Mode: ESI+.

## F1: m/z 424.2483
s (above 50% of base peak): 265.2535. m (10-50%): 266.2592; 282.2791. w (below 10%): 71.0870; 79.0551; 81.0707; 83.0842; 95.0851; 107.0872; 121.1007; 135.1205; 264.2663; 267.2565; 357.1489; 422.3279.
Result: Candidate ion formulas, none certain: C19H39NO7P+ 0.22. RT 360 s.

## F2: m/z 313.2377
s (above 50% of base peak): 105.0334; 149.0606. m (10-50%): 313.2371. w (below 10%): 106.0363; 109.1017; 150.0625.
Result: Candidate ion formulas, none certain: C18H33O4+ 0.48. RT 376 s.

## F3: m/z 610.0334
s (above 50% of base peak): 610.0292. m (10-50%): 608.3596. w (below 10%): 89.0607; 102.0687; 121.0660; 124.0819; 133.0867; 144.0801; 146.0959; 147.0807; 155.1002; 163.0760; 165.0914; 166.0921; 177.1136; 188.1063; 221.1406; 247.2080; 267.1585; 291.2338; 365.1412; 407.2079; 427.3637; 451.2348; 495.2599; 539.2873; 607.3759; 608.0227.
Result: Fragments with one fitting formula: 89.0607 C4H9O2+. Often a marker: 89.0607 (polyethylene glycol unit); isomers are possible. RT 387 s.

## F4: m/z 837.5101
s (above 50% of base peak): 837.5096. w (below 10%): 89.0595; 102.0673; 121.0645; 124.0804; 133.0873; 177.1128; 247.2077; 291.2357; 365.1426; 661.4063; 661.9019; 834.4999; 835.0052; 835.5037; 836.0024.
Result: Tentative composition C38H77O19+. RT 390 s.
Annotated peaks: 89.0595 = C4H9O2+; 121.0645 = C8H9O+; 133.0873 = C6H13O3+; 177.1128 = C8H17O4+; 247.2077 = C17H27O+; 291.2357 = C19H31O2+; 661.4063 = C30H61O15+
Chance of each structure for C38H78O20 [M+H-H2O]+: OCCOCCOCCOCCOCCOCCOCCOCCOCCOCCOCCOCCOCCOCCOCCOCCOCCOCCOCCO 11%; other 89%

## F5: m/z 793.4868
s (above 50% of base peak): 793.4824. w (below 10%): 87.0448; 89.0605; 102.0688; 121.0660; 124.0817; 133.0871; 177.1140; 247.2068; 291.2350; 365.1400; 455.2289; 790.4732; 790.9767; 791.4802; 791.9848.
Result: Fragments with one fitting formula: 89.0605 C4H9O2+, 87.0448 C4H7O2+. Often a marker: 89.0605 (polyethylene glycol unit); isomers are possible. RT 390 s.

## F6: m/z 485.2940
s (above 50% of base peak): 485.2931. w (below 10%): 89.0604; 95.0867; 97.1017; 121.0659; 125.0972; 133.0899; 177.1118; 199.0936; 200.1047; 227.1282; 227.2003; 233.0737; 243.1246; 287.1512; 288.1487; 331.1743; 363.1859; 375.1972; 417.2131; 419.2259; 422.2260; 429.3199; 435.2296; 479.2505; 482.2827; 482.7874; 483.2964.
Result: Tentative composition C22H46O9P+. A better scan would help confirm this. RT 399 s.

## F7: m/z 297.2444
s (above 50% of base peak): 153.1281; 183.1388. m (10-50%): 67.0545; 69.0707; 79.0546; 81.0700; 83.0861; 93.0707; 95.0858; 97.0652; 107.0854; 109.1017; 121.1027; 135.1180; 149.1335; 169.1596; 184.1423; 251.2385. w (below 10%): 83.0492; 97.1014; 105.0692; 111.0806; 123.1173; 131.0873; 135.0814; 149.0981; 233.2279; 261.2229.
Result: Ion formula C18H33O3+; adduct and structure open. RT 403 s.
Annotated peaks: 67.0545 = C5H7+; 69.0707 = C5H9+; 79.0546 = C6H7+; 81.0700 = C6H9+; 83.0492 = C5H7O+; 83.0861 = C6H11+; 93.0707 = C7H9+; 95.0858 = C7H11+; 97.0652 = C6H9O+; 97.1014 = C7H13+; 105.0692 = C8H9+; 107.0854 = C8H11+; 109.1017 = C8H13+; 111.0806 = C7H11O+; 121.1027 = C9H13+; 123.1173 = C9H15+; 131.0873 = C10H11+; 135.0814 = C9H11O+; 135.1180 = C10H15+; 149.0981 = C10H13O+; 149.1335 = C11H17+; 153.1281 = C10H17O+; 169.1596 = C11H21O+; 183.1388 = C11H19O2+; 233.2279 = C17H29+; 251.2385 = C17H31O+; 261.2229 = C18H29O+

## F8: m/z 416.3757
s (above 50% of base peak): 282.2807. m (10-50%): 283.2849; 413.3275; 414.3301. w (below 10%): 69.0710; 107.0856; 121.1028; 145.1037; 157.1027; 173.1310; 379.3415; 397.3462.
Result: A weak lead: Cer 24:0;O3, C24H49NO4, [M+H]+. RT 458 s.
Annotated peaks: 121.1028 = C9H13+; 282.2807 = C18H36NO+

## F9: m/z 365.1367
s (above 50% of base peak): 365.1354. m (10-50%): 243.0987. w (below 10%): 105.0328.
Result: Tentative composition C20H22NaO5+. RT 599 s.
Annotated peaks: 243.0987 = C13H16NaO3+; 365.1354 = precursor
Chance of each structure for C20H22O5 [M+Na]+: Di(propylene glycol) dibenzoate, CC(COCC(C)OC(=O)c1ccccc1)OC(=O)c1ccccc1 14%; 2-(2-benzoyloxypropoxy)propyl benzoate, CC(COC(=O)c1ccccc1)OCC(C)OC(=O)c1ccccc1 9%; 3-(3-benzoyloxypropoxy)propyl benzoate, O=C(OCCCOCCCOC(=O)c1ccccc1)c1ccccc1 6%; [2-(benzoyloxymethyl)-2-(hydroxymethyl)butyl] benzoate, CCC(CO)(COC(=O)c1ccccc1)COC(=O)c1ccccc1 5%; other 66%

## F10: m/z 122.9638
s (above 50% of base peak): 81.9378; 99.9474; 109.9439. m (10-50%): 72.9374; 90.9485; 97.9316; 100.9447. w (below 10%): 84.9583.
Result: Reads as inorganic or metal-containing ion. RT 746 s.

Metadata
Species: Homo sapiens
Mass spectrometer: maXis
Treatment: after probiotic supplement
Material: rectal swab
Method: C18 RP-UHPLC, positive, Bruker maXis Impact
Clinical group: pregnant
Study: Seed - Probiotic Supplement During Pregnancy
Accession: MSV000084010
